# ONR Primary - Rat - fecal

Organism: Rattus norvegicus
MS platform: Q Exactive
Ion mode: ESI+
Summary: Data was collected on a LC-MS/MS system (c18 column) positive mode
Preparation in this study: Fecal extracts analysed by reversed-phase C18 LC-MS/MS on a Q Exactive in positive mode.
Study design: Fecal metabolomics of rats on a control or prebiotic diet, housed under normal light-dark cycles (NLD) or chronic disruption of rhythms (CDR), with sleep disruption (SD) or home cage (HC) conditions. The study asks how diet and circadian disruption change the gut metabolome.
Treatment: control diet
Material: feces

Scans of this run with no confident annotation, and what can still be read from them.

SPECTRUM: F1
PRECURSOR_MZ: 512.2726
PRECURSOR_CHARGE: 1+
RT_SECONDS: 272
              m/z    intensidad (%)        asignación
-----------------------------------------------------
         165.0326                 4
         180.0719                 5
         252.1475                 6     C14H19N3Na+
         272.3368                 5
         289.1933                 5
         302.1363                19
         369.2141                19 C20H30N2NaO3+ (loss of C6H9NO3)
         398.8778                 5
         415.2198                24 C21H32N2NaO5+ (loss of C5H7NO)
         512.2712               100       precursor
Annotation: Likely formula C26H39N3O6 ([M+Na]+, ion C26H39N3NaO6+). Class: Carboxylic acids and derivatives. This scan alone may not settle the call.

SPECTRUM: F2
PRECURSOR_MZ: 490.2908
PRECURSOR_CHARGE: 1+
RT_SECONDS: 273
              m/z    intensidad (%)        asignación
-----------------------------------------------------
          69.0702                 7           C5H9+
          80.9482                 9
          86.0965               100         C5H12N+
         109.1015                 8          C8H13+
         116.0706                29       C5H10NO2+
         133.1017                 6         C10H13+
         149.0962                 6        C10H13O+
         173.1327                 7         C13H17+
         234.1498                31      C14H20NO2+
         262.1441                17      C15H20NO3+
Annotation: Likely formula C26H39N3O6 ([M+H]+, ion C26H40N3O6+). Class: Carboxylic acids and derivatives.

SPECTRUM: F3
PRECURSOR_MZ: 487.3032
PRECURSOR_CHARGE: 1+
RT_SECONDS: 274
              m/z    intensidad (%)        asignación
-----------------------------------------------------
          95.0855                 6          C7H11+
         109.1014                 6          C8H13+
         119.0859                 6          C9H11+
         149.0962                36        C10H13O+
         159.1171                 7         C12H15+
         161.1329                 9         C12H17+
         185.1321                 6         C14H17+
         447.2415                18
         465.2516                26
         487.3017               100       precursor
Annotation: Likely formula C27H44O6 ([M+Na]+, ion C27H44NaO6+). This scan alone may not settle the call.
Possible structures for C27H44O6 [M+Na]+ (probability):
Ecdysone, CC(C(O)CCC(C)(C)O)C1CCC2(O)C3=CC(=O)C4CC(O)C(O)CC4(C)C3CCC12C (12%)
CC(C)(O)CCC(O)C(C)(O)C1CCC2C3=CC(=O)C4CC(O)C(O)CC4(C)C3CCC21C (9%)
Ponasterone A, CC(C)CCC(O)C(C)(O)C1CCC2(O)C3=CC(=O)C4CC(O)C(O)CC4(C)C3CCC12C (4%)
Alliogenin, CC1CCC2(OC1)OC1CC3C4CC(O)C5(O)CC(O)C(O)CC5(C)C4CCC3(C)C1C2C (3%)
something else (72%)

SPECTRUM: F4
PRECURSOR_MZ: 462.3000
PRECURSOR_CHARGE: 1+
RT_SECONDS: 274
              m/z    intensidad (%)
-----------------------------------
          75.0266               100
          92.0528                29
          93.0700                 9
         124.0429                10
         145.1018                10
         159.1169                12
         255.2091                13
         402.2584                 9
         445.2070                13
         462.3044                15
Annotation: Fragments with one fitting formula: 159.1169 C12H15+, 145.1018 C11H13+, 93.0700 C7H9+.

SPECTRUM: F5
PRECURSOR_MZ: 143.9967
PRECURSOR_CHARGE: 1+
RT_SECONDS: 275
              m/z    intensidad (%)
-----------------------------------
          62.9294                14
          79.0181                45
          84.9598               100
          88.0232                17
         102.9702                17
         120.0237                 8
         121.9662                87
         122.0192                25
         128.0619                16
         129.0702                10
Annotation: Reads as inorganic or metal-containing ion. This scan alone may not settle the call.

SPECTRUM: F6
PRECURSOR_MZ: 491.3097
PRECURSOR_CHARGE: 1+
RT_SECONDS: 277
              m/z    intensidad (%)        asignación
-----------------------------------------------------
          84.0809               100         C5H10N+
         128.0706                17       C6H10NO2+
         128.1069                14        C7H14NO+
         130.0864                39       C6H12NO2+
         166.1591                23        C11H20N+
         183.1856                19       C11H23N2+
         201.1272                15        C14H17O+
         255.1700                26     C13H23N2O3+
         327.1953                19 C21H27O3+ (loss of C6H16N2O3)
         473.2999                73 C27H41N2O5+ (loss of H2O)
Annotation: Tentative composition C27H43N2O6+.

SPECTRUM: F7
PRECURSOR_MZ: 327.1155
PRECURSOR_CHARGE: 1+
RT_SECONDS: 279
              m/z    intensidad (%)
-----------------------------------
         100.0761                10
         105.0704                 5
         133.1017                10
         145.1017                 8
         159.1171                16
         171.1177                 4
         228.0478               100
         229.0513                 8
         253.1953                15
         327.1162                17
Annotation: Candidate ion formulas, none certain: C18H19N2O2S+ (score 0.44, explains 84%); C12H20N2NaO7+ (score 0.11, explains 77%). Fragments with one fitting formula: 159.1171 C12H15+, 145.1017 C11H13+, 133.1017 C10H13+, 100.0761 C5H10NO+.

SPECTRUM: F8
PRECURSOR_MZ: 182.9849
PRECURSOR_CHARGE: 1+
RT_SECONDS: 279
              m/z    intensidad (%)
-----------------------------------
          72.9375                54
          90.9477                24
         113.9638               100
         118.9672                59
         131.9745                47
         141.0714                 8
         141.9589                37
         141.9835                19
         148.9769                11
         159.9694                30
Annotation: Reads as inorganic or metal-containing ion.
